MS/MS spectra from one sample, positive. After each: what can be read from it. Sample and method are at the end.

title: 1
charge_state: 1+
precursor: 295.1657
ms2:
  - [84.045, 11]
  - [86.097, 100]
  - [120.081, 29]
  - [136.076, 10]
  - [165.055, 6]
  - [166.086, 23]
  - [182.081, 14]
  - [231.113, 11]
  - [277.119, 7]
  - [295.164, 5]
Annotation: Tentatively H-Leu-Tyr-OH, CC(C)CC(N)C(=O)NC(Cc1ccc(O)cc1)C(=O)O or a related isomer (C15H22N2O4, [M+H]+). Class: Carboxylic acids and derivatives. Elutes at 97 s.
Ranked candidates for C15H22N2O4 [M+H]+: 0.56 H-Leu-Tyr-OH, CC(C)CC(N)C(=O)NC(Cc1ccc(O)cc1)C(=O)O; 0.11 Ile-Tyr, CCC(C)C(N)C(=O)NC(Cc1ccc(O)cc1)C(=O)O; 0.33 other
Peaks: 84.045: C4H6NO+; 86.097: C5H12N+; 120.081: C8H10N+; 136.076: C8H10NO+; 165.055: C9H9O3+; 166.086: C9H12NO2+; 182.081: C9H12NO3+; 231.113: C13H15N2O2+; 295.164: precursor

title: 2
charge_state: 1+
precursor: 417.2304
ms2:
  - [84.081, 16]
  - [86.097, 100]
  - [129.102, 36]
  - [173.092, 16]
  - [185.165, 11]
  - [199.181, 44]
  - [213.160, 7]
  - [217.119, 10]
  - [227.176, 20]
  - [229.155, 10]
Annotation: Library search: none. No formula scored well. Low-mass fragments fit 173.092 C7H13N2O3+, 86.097 C5H12N+, 84.081 C5H10N+. Often a marker: 86.097 (leucine or isoleucine immonium), 84.081 (lysine or pipecolate immonium); isomers are possible. Elutes at 98 s.

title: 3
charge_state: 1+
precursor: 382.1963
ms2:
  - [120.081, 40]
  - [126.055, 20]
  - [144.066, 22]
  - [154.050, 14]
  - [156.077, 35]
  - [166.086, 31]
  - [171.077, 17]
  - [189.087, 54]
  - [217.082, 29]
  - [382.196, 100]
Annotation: C18H28N3O6+; most likely C18H27N3O6 as [M+H]+. No structure assigned. This scan alone may not settle the call. Elutes at 99 s.
Peaks: 120.081: C8H10N+; 126.055: C6H8NO2+; 144.066: C6H10NO3+; 154.050: C7H8NO3+; 156.077: C6H10N3O2+; 166.086: C9H12NO2+; 171.077: C7H11N2O3+; 189.087: C7H13N2O4+; 217.082: C8H13N2O5+; 382.196: precursor

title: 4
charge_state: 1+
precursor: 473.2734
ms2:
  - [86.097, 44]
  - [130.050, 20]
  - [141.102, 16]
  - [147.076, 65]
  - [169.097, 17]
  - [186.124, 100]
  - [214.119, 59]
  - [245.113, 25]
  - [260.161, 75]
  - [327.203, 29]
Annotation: C20H37N6O7+; most likely C20H36N6O7 as [M+H]+. No structure assigned. Another ion of the same compound would help confirm this. Elutes at 99 s.
Peaks: 86.097: C5H12N+; 130.050: C5H8NO3+; 141.102: C7H13N2O+; 147.076: C5H11N2O3+; 169.097: C8H13N2O2+; 186.124: C8H16N3O2+; 214.119: C9H16N3O3+; 245.113: C10H17N2O5+; 260.161: C11H22N3O4+; 327.203: C15H27N4O4+

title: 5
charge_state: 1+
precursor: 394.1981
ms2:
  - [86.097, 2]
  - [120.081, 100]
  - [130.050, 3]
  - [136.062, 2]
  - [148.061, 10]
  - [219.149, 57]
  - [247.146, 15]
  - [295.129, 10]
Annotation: Likely Val-Phe-Glu, CC(C)C(N)C(=O)NC(Cc1ccccc1)C(=O)NC(CCC(=O)O)C(=O)O or a close isomer (C19H27N3O6, [M+H]+). Class: Polypeptides. Elutes at 100 s.
Ranked candidates for C19H27N3O6 [M+H]+: 0.70 Val-Phe-Glu, CC(C)C(N)C(=O)NC(Cc1ccccc1)C(=O)NC(CCC(=O)O)C(=O)O; 0.04 Phe-Val-Glu, CC(C)C(NC(=O)C(N)Cc1ccccc1)C(=O)NC(CCC(=O)O)C(=O)O; 0.26 other
Peaks: 120.081: C8H10N+; 148.061: C5H10NO4+; 219.149: C13H19N2O+; 295.129: C14H19N2O5+

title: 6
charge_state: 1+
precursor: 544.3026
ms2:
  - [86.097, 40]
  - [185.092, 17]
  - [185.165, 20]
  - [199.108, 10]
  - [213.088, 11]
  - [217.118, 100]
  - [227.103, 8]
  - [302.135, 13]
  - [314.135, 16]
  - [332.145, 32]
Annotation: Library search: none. Ranked ion formulas (unconfirmed): C29H42N3O7+, score 0.15. Low-mass fragments fit 86.097 C5H12N+. Often a marker: 86.097 (leucine or isoleucine immonium); isomers are possible. Elutes at 101 s.

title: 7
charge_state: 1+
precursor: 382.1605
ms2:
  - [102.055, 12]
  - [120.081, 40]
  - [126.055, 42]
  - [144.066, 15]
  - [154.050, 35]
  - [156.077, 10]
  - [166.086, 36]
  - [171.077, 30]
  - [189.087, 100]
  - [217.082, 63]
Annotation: Likely Ser-Glu-Phe, NC(CO)C(=O)NC(CCC(=O)O)C(=O)NC(Cc1ccccc1)C(=O)O or a close isomer (C17H23N3O7, [M+H]+). Elutes at 102 s.
Ranked candidates for C17H23N3O7 [M+H]+: 0.75 Ser-Glu-Phe, NC(CO)C(=O)NC(CCC(=O)O)C(=O)NC(Cc1ccccc1)C(=O)O; 0.25 other
Peaks: 102.055: C4H8NO2+; 120.081: C8H10N+; 126.055: C6H8NO2+; 144.066: C6H10NO3+; 154.050: C7H8NO3+; 156.077: C6H10N3O2+; 166.086: C9H12NO2+; 171.077: C7H11N2O3+; 189.087: C7H13N2O4+; 217.082: C8H13N2O5+

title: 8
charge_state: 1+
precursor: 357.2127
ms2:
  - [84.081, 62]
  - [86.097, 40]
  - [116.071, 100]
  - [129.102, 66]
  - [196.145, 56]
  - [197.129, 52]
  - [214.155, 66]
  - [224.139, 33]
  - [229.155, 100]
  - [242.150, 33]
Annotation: C16H29N4O5+; most likely C16H28N4O5 as [M+H]+. No structure assigned. This scan alone may not settle the call. Elutes at 103 s.
Peaks: 84.081: C5H10N+; 86.097: C5H12N+; 116.071: C5H10NO2+; 129.102: C6H13N2O+; 196.145: C10H18N3O+; 197.129: C10H17N2O2+; 214.155: C10H20N3O2+; 224.139: C11H18N3O2+; 229.155: C11H21N2O3+; 242.150: C11H20N3O3+

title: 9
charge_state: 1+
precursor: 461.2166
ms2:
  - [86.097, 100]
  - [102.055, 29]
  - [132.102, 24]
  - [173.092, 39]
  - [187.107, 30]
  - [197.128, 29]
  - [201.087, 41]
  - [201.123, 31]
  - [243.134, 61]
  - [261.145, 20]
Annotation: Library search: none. Ranked ion formulas (unconfirmed): C19H34N4O7P+, score 0.11. Low-mass fragments fit 173.092 C7H13N2O3+, 102.055 C4H8NO2+, 86.097 C5H12N+. Often a marker: 86.097 (leucine or isoleucine immonium); isomers are possible. Elutes at 104 s.

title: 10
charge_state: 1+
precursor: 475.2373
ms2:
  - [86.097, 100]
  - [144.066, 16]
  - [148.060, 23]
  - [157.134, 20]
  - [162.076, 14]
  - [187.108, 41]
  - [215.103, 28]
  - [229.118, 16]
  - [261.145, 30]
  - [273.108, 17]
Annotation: Best ion formula, uncertain: C20H35N4O9+. This scan alone may not settle the call. Elutes at 106 s.
Peaks: 86.097: C5H12N+; 144.066: C6H10NO3+; 148.060: C5H10NO4+; 157.134: C8H17N2O+; 162.076: C6H12NO4+; 187.108: C8H15N2O3+; 215.103: C9H15N2O4+; 229.118: C10H17N2O4+; 261.145: C11H21N2O5+; 273.108: C11H17N2O6+

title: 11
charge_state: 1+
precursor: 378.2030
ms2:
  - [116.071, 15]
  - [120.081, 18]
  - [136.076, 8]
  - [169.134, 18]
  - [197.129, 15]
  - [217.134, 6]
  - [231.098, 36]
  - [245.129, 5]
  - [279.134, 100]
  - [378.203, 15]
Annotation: Tentatively Val-Pro-Tyr, CC(C)C(N)C(=O)N1CCCC1C(=O)NC(Cc1ccc(O)cc1)C(=O)O or a related isomer (C19H27N3O5, [M+H]+). Class: Carboxylic acids and derivatives. Elutes at 107 s.
Ranked candidates for C19H27N3O5 [M+H]+: 0.67 Val-Pro-Tyr, CC(C)C(N)C(=O)N1CCCC1C(=O)NC(Cc1ccc(O)cc1)C(=O)O; 0.33 other
Peaks: 116.071: C5H10NO2+; 120.081: C8H10N+; 136.076: C8H10NO+; 169.134: C9H17N2O+; 197.129: C10H17N2O2+; 217.134: C13H17N2O+; 231.098: C9H15N2O5+; 245.129: C14H17N2O2+; 279.134: C14H19N2O4+; 378.203: precursor

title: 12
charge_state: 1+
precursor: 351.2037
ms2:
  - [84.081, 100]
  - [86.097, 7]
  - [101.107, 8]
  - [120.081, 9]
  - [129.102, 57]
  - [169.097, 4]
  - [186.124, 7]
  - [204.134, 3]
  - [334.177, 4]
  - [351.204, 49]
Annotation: Likely Lys-Gly-Phe, NCCCCC(N)C(=O)NCC(=O)NC(Cc1ccccc1)C(=O)O or a close isomer (C17H26N4O4, [M+H]+). Class: Polypeptides. Elutes at 107 s.
Ranked candidates for C17H26N4O4 [M+H]+: 0.74 Lys-Gly-Phe, NCCCCC(N)C(=O)NCC(=O)NC(Cc1ccccc1)C(=O)O; 0.26 other
Peaks: 84.081: C5H10N+; 86.097: C5H12N+; 101.107: C5H13N2+; 120.081: C8H10N+; 129.102: C6H13N2O+; 169.097: C8H13N2O2+; 186.124: C8H16N3O2+; 351.204: precursor

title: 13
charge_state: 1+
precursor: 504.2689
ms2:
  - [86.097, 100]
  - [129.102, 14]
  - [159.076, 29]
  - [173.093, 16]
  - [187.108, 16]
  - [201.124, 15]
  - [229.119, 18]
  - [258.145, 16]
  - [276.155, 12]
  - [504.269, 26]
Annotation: C21H38N5O9+; most likely C21H37N5O9 as [M+H]+. No structure assigned. This scan alone may not settle the call. Elutes at 108 s.
Peaks: 86.097: C5H12N+; 129.102: C6H13N2O+; 159.076: C6H11N2O3+; 173.093: C7H13N2O3+; 187.108: C8H15N2O3+; 201.124: C9H17N2O3+; 229.119: C10H17N2O4+; 258.145: C11H20N3O4+; 276.155: C11H22N3O5+; 504.269: precursor

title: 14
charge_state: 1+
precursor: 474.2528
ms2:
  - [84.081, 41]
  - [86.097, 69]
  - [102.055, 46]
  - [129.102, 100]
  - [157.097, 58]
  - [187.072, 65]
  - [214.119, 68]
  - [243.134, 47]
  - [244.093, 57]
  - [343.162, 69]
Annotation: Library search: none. No formula scored well. Low-mass fragments fit 102.055 C4H8NO2+, 86.097 C5H12N+, 84.081 C5H10N+. Often a marker: 86.097 (leucine or isoleucine immonium), 84.081 (lysine or pipecolate immonium); isomers are possible. Elutes at 109 s.

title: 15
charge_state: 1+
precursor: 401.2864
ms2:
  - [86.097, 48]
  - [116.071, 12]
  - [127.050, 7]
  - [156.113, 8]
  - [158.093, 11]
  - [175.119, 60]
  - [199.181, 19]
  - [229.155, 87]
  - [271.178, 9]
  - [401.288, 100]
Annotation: Tentatively Ile-Arg-Leu, CCC(C)C(N)C(=O)NC(CCCN=C(N)N)C(=O)NC(CC(C)C)C(=O)O or a related isomer (C18H36N6O4, [M+H]+). Class: Polypeptides. Elutes at 110 s.
Peaks: 86.097: C5H12N+; 116.071: C5H10NO2+; 127.050: C5H7N2O2+; 156.113: C7H14N3O+; 158.093: C6H12N3O2+; 175.119: C6H15N4O2+; 199.181: C11H23N2O+; 229.155: C11H21N2O3+; 401.288: precursor

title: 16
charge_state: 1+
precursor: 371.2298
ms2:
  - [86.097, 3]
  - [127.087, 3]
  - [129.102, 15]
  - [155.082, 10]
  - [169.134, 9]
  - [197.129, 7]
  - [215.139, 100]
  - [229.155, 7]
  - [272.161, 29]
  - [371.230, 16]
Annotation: C17H31N4O5+; most likely C17H30N4O5 as [M+H]+. No structure assigned. Class: Polypeptides. Elutes at 110 s.
Ranked candidates for C17H30N4O5 [M+H]+: 0.13 CC(C)C(N)C(=O)NCC(=O)N1CCCC1C(=O)NC(C(=O)O)C(C)C (in silico); 0.12 CC(C)C(N)C(=O)N1CCCC1C(=O)NCC(=O)NC(C(=O)O)C(C)C; 0.75 other
Peaks: 129.102: C6H13N2O+; 155.082: C7H11N2O2+; 169.134: C9H17N2O+; 197.129: C10H17N2O2+; 215.139: C10H19N2O3+; 229.155: C11H21N2O3+; 272.161: C12H22N3O4+; 371.230: precursor

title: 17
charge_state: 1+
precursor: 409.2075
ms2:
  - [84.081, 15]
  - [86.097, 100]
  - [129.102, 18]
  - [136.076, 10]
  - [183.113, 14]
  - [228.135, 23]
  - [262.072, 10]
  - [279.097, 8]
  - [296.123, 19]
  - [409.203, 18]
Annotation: Tentatively Ile-Asn-Tyr, CCC(C)C(N)C(=O)NC(CC(N)=O)C(=O)NC(Cc1ccc(O)cc1)C(=O)O or a related isomer (C19H28N4O6, [M+H]+). Class: Polypeptides. Elutes at 111 s.
Ranked candidates for C19H28N4O6 [M+H]+: 0.17 Ile-Asn-Tyr, CCC(C)C(N)C(=O)NC(CC(N)=O)C(=O)NC(Cc1ccc(O)cc1)C(=O)O; 0.14 Leu-Asn-Tyr, CC(C)CC(N)C(=O)NC(CC(N)=O)C(=O)NC(Cc1ccc(O)cc1)C(=O)O; 0.69 other
Peaks: 84.081: C5H10N+; 86.097: C5H12N+; 129.102: C6H13N2O+; 136.076: C8H10NO+; 183.113: C9H15N2O2+; 228.135: C10H18N3O3+; 262.072: C13H12NO5+; 279.097: C13H15N2O5+; 296.123: C13H18N3O5+

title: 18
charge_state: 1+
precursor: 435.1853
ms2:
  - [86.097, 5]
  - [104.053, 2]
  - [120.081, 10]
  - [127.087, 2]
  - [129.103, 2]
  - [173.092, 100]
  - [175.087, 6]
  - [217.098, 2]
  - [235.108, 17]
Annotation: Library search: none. Ranked ion formulas (unconfirmed): C18H28N4NaO7+, score 0.09. Low-mass fragments fit 173.092 C7H13N2O3+, 120.081 C8H10N+. Elutes at 111 s.

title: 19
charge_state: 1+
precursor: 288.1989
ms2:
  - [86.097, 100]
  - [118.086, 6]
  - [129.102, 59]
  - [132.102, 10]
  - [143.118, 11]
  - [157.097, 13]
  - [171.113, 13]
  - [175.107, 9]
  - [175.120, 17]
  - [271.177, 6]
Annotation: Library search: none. No formula scored well. Low-mass fragments fit 118.086 C5H12NO2+, 86.097 C5H12N+. Often a marker: 86.097 (leucine or isoleucine immonium); isomers are possible. Elutes at 111 s.

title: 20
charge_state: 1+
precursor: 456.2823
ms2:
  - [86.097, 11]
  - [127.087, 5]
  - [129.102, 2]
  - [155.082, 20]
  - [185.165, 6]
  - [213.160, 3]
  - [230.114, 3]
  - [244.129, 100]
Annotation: Best ion formula, uncertain: C21H38N5O6+. Elutes at 112 s.
Peaks: 86.097: C5H12N+; 127.087: C6H11N2O+; 155.082: C7H11N2O2+; 185.165: C10H21N2O+; 244.129: C10H18N3O4+

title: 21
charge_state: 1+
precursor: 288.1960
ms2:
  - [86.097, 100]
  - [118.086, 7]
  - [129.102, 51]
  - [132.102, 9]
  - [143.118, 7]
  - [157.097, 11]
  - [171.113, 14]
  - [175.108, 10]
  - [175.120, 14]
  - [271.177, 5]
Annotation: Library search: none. No formula scored well. Low-mass fragments fit 118.086 C5H12NO2+, 86.097 C5H12N+. Often a marker: 86.097 (leucine or isoleucine immonium); isomers are possible. Elutes at 112 s.

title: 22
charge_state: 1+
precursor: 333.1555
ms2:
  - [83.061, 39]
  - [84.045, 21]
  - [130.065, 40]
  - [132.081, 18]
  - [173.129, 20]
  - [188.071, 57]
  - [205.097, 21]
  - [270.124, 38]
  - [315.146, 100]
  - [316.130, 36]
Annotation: Tentatively Glutaminyl-tryptophan, NC(=O)CCC(N)C(=O)NC(Cc1c[nH]c2ccccc12)C(=O)O or a related isomer (C16H20N4O4, [M+H]+). Class: Carboxylic acids and derivatives. Elutes at 113 s.
Ranked candidates for C16H20N4O4 [M+H]+: 0.64 Glutaminyl-tryptophan, NC(=O)CCC(N)C(=O)NC(Cc1c[nH]c2ccccc12)C(=O)O; 0.04 NC(=O)C(N)CCC(=O)NC(Cc1c[nH]c2ccccc12)C(=O)O; 0.32 other
Peaks: 83.061: C4H7N2+; 84.045: C4H6NO+; 130.065: C9H8N+; 132.081: C9H10N+; 173.129: C8H17N2O2+; 188.071: C11H10NO2+; 205.097: C11H13N2O2+; 270.124: C15H16N3O2+; 315.146: C16H19N4O3+; 316.130: C16H18N3O4+

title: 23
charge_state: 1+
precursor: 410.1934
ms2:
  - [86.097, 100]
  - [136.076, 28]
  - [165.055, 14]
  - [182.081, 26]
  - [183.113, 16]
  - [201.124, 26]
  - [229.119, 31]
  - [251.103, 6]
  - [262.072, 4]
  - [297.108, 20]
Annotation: Tentatively Ile-Asp-Tyr, CCC(C)C(N)C(=O)NC(CC(=O)O)C(=O)NC(Cc1ccc(O)cc1)C(=O)O or a related isomer (C19H27N3O7, [M+H]+). Class: Polypeptides. Elutes at 114 s.
Ranked candidates for C19H27N3O7 [M+H]+: 0.24 Leu-Asp-Tyr, CC(C)CC(N)C(=O)NC(CC(=O)O)C(=O)NC(Cc1ccc(O)cc1)C(=O)O; 0.13 Ile-Asp-Tyr, CCC(C)C(N)C(=O)NC(CC(=O)O)C(=O)NC(Cc1ccc(O)cc1)C(=O)O; 0.63 other
Peaks: 86.097: C5H12N+; 136.076: C8H10NO+; 165.055: C9H9O3+; 182.081: C9H12NO3+; 183.113: C9H15N2O2+; 201.124: C9H17N2O3+; 229.119: C10H17N2O4+; 251.103: C12H15N2O4+; 262.072: C13H12NO5+; 297.108: C13H17N2O6+

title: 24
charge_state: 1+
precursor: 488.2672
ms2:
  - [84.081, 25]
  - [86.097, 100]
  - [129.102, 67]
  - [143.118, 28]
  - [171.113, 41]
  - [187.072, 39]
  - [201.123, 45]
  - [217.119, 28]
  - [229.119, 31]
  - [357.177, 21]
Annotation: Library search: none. No formula scored well. Low-mass fragments fit 143.118 C7H15N2O+, 86.097 C5H12N+, 84.081 C5H10N+. Often a marker: 86.097 (leucine or isoleucine immonium), 84.081 (lysine or pipecolate immonium); isomers are possible. Elutes at 114 s.

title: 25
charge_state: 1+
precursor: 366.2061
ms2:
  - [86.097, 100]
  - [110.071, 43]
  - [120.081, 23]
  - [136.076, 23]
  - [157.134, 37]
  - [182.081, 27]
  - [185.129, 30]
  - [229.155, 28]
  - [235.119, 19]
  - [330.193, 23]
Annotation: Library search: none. No formula scored well. Low-mass fragments fit 157.134 C8H17N2O+, 120.081 C8H10N+, 86.097 C5H12N+. Often a marker: 120.081 (phenylalanine immonium), 86.097 (leucine or isoleucine immonium); isomers are possible. Elutes at 115 s.

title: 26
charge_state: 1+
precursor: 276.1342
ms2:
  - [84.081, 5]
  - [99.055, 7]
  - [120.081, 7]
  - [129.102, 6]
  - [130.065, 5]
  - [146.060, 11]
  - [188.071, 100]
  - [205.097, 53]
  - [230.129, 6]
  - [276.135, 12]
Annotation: Likely Alanyl-tryptophan, CC(N)C(=O)NC(Cc1c[nH]c2ccccc12)C(=O)O or a close isomer (C14H17N3O3, [M+H]+). Class: Carboxylic acids and derivatives. Elutes at 115 s.
Ranked candidates for C14H17N3O3 [M+H]+: 0.73 Alanyl-tryptophan, CC(N)C(=O)NC(Cc1c[nH]c2ccccc12)C(=O)O; 0.27 other
Peaks: 84.081: C5H10N+; 99.055: C4H7N2O+; 120.081: C8H10N+; 129.102: C6H13N2O+; 130.065: C9H8N+; 146.060: C9H8NO+; 188.071: C11H10NO2+; 205.097: C11H13N2O2+; 230.129: C13H16N3O+; 276.135: precursor

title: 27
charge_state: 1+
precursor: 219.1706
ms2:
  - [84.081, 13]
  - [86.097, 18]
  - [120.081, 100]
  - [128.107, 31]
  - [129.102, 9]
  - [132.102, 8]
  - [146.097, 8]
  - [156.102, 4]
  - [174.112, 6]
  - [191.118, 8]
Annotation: Best ion formula, uncertain: C10H23N2O3+. Elutes at 115 s.
Peaks: 84.081: C5H10N+; 86.097: C5H12N+; 120.081: C8H10N+; 128.107: C7H14NO+; 129.102: C6H13N2O+; 132.102: C6H14NO2+; 156.102: C8H14NO2+; 174.112: C8H16NO3+

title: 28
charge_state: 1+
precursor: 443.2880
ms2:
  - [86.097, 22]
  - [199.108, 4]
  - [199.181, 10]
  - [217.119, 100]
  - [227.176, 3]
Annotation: C21H39N4O6+; most likely C21H38N4O6 as [M+H]+. No structure assigned. Class: Polypeptides. Elutes at 116 s.
Peaks: 86.097: C5H12N+; 199.181: C11H23N2O+; 217.119: C9H17N2O4+

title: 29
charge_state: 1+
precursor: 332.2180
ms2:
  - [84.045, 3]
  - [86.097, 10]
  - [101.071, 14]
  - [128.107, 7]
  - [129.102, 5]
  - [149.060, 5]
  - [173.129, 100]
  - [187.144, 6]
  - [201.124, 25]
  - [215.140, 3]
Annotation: C15H30N3O5+; most likely C15H29N3O5 as [M+H]+. No structure assigned. Elutes at 117 s.
Ranked candidates for C15H29N3O5 [M+H]+: 0.21 Thr-Val-Leu, CC(C)CC(NC(=O)C(NC(=O)C(N)C(C)O)C(C)C)C(=O)O; 0.09 Thr-Val-Ile, CCC(C)C(NC(=O)C(NC(=O)C(N)C(C)O)C(C)C)C(=O)O; 0.70 other
Peaks: 86.097: C5H12N+; 101.071: C4H9N2O+; 128.107: C7H14NO+; 129.102: C6H13N2O+; 149.060: C9H9O2+; 173.129: C8H17N2O2+; 187.144: C9H19N2O2+; 201.124: C9H17N2O3+

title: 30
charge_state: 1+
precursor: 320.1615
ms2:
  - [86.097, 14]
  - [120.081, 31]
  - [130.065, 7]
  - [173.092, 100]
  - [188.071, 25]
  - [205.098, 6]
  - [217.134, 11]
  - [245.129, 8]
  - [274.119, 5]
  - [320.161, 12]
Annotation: Best ion formula, uncertain: C16H22N3O4+. Elutes at 117 s.
Ranked candidates for C16H21N3O4 [M+H]+: 0.14 Pro-Gly-Phe, O=C(CNC(=O)C1CCCN1)NC(Cc1ccccc1)C(=O)O; 0.86 other
Peaks: 86.097: C5H12N+; 120.081: C8H10N+; 130.065: C9H8N+; 173.092: C7H13N2O3+; 188.071: C11H10NO2+; 205.098: C11H13N2O2+; 217.134: C13H17N2O+; 245.129: C14H17N2O2+; 274.119: C14H16N3O3+; 320.161: precursor

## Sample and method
Organism: Bacillus subtilis
Acquired on: Q Exactive
Data set: Bacillus-Fungus interaction IV
